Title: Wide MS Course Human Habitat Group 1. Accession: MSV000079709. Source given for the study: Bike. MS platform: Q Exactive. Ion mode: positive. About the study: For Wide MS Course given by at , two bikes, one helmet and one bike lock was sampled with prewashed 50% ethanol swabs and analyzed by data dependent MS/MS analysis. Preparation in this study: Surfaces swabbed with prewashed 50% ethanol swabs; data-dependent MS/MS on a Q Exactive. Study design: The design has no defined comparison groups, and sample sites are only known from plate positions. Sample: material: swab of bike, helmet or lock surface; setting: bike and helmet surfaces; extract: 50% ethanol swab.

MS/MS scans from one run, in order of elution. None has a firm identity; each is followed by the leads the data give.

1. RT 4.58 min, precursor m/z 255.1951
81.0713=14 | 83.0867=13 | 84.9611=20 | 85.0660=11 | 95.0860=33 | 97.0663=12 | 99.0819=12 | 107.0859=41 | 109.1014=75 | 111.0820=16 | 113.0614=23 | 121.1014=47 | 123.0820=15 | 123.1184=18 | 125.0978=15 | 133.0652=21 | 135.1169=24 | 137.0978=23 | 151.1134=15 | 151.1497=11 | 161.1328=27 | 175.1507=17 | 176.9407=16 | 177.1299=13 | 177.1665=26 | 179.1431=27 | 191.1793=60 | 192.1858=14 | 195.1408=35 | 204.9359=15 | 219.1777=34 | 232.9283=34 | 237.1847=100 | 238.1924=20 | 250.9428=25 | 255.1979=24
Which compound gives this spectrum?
Fragment formulas: 237.1847 C15H25O2+, 109.1014 C8H13+. Likely formula C15H26O3 ([M+H]+, ion C15H27O3+). Estimated probability 0.85.

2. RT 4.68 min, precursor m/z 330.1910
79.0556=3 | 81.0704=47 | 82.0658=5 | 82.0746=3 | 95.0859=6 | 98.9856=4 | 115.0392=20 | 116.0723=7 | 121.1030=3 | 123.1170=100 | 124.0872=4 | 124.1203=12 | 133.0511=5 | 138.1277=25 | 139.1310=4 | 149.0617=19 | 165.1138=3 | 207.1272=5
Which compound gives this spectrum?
Tentative composition C16H28NO6+. Another ion of the same compound would help confirm this. Estimated probability 0.81.

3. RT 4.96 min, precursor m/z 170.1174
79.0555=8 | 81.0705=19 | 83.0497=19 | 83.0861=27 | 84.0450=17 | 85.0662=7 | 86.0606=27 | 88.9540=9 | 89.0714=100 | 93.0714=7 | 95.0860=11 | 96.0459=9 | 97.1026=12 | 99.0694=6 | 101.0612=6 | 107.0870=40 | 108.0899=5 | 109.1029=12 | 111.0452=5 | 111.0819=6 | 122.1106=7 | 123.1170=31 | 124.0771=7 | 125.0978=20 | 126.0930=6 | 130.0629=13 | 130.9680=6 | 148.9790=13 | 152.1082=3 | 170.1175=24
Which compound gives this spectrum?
Tentative composition C9H16NO2+. This spectrum alone may not be enough to confirm it. Much of the strong signal is not assigned to this ion.

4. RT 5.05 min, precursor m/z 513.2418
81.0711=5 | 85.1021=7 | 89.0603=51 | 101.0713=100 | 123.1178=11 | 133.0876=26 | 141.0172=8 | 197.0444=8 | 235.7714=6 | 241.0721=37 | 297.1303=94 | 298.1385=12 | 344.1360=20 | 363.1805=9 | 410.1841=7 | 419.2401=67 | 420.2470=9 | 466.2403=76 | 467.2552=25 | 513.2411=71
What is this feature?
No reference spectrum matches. Formula: undetermined. Small ions: 123.1178 C9H15+, 101.0713 C4H9N2O+, 89.0603 C4H9O2+. Commonly read as 89.0603 (polyethylene glycol unit), though other structures fit.

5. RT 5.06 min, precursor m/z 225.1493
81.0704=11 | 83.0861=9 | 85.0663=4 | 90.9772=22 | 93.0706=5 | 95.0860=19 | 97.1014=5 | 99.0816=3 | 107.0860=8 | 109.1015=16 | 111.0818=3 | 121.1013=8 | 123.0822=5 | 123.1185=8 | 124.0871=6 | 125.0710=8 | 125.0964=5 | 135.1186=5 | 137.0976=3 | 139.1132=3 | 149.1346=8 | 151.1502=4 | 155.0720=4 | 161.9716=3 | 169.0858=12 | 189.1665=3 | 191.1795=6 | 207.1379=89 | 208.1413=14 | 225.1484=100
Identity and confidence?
Fragments: 207.1379 C13H19O2+, 169.0858 C9H13O3+, 109.1015 C8H13+, 95.0860 C7H11+. Tentative composition C13H21O3+. Estimated probability 0.81.

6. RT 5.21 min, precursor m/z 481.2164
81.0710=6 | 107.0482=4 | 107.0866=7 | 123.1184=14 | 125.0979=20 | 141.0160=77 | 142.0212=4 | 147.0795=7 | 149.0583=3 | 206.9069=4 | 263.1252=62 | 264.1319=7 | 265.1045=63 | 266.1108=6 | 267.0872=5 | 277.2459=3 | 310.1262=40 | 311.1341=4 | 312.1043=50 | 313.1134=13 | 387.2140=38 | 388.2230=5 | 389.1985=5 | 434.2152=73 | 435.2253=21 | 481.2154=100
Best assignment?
Main product ions: 387.2140 C18H31N2O7+, 310.1262 C13H21NNaO6+, 267.0872 C13H15O6+, 141.0160 C4H6NaO4+, 107.0866 C8H11+, 81.0710 C6H9+. Tentative composition C21H34N2NaO9+. Estimated probability 0.83.

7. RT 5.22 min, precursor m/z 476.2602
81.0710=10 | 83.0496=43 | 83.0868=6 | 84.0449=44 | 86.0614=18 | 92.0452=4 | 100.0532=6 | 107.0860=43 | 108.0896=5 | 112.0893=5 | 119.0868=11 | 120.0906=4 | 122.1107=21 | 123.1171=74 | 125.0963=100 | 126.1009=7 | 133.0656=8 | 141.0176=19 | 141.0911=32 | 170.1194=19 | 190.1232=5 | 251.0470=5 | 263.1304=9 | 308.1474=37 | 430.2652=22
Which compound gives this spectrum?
Tentative composition C21H38N3O9+. Another ion of the same compound would help confirm this. Estimated probability 0.81.

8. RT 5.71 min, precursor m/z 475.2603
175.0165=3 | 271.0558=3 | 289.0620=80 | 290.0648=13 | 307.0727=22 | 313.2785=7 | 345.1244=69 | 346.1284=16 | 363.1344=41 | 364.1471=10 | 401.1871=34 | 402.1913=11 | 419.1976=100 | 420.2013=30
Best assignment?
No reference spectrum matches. Candidate ion formulas, none certain: C29H35N2O4+ (64% of fragment height).

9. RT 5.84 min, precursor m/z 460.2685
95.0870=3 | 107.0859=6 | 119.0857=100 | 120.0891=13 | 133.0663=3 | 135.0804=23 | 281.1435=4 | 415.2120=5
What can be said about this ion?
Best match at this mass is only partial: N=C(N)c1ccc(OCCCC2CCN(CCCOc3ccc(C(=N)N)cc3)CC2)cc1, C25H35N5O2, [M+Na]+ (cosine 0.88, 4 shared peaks). Formula: undetermined. Small ions: 119.0857 C9H11+, 107.0859 C8H11+.

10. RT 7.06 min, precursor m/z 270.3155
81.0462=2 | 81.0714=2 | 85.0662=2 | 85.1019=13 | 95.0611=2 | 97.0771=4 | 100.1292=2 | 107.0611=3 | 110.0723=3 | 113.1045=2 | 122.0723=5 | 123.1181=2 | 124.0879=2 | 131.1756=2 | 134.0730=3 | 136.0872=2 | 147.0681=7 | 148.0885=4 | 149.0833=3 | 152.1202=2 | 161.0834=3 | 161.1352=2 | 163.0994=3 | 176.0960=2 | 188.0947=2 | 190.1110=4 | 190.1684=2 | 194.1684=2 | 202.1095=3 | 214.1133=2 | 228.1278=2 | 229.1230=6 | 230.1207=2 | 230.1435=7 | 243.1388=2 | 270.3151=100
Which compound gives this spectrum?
The ion is C18H40N+.

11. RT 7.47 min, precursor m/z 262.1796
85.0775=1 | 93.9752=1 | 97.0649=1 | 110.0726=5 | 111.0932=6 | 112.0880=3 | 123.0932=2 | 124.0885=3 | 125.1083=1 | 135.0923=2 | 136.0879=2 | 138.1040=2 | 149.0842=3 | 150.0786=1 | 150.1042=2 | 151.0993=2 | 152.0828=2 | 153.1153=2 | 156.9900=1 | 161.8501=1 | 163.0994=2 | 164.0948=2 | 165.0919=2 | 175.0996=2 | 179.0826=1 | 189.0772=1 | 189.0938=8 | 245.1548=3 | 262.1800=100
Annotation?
The ion is C16H24NO2+. A better scan would help confirm this. Estimated probability 0.91.
